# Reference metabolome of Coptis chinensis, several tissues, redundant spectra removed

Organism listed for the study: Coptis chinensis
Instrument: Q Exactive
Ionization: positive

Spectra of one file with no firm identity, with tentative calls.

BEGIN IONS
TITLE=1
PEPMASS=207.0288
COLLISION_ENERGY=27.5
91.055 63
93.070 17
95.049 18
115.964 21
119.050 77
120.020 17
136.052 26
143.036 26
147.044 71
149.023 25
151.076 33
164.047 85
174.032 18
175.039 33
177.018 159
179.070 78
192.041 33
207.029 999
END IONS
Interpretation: Ion formula probably C10H7O5+. (p = 0.82).
Possible structures for C10H6O5 [M+H]+ (probability): 0.14 Pisonin D, O=c1ccoc2cc3c(c(O)c12)OCO3; 0.13 Artemicapin C, O=c1ccc2cc(O)c3c(c2o1)OCO3; 0.10 4-hydroxy-[1,3]dioxolo[4,5-f]chromen-7-one, O=c1ccc2c3c(c(O)cc2o1)OCO3; 0.06 9-hydroxy-[1,3]dioxolo[4,5-g]chromen-6-one, O=c1ccc2c(O)c3c(cc2o1)OCO3; 0.57 not listed
Fragment ions: 207.029 = C10H7O5+ (precursor); 177.018 = C9H5O4+ (CH2O lost); 149.023 = C8H5O3+ (C2H2O2 lost); 120.020 = C7H4O2+•; 119.050 = C8H7O+ (C2O4 lost); 91.055 = C7H7+

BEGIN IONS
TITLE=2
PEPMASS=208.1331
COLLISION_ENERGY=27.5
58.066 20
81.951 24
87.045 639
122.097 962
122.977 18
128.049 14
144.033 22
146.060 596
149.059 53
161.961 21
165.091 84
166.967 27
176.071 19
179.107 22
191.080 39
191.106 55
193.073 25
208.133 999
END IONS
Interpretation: Ion C12H18NO2+, likely [M]+ of C12H18NO2; structure open. (p = 0.83).
Possible structures for C12H18NO2 [M]+ (probability): 0.35 4-(2,4,6-trimethylpyridin-1-ium-1-yl)butanoic acid, Cc1cc(C)[n+](CCCC(=O)O)c(C)c1; 0.65 not listed
Fragment ions: 208.133 = C12H18NO2+ (precursor); 191.106 = C12H15O2+ (NH3 lost); 165.091 = C10H13O2+ (C2H5N lost); 149.059 = C9H9O2+ (C3H9N lost); 146.060 = C9H8NO+ (C3H10O lost); 122.097 = C8H12N+ (C4H6O2 lost); 87.045 = C4H7O2+

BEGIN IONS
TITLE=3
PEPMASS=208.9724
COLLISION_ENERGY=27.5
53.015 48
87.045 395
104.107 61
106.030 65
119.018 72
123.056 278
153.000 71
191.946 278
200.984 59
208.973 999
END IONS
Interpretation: Losses from the precursor: NH3 to 191.946. Formula: undetermined. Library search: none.
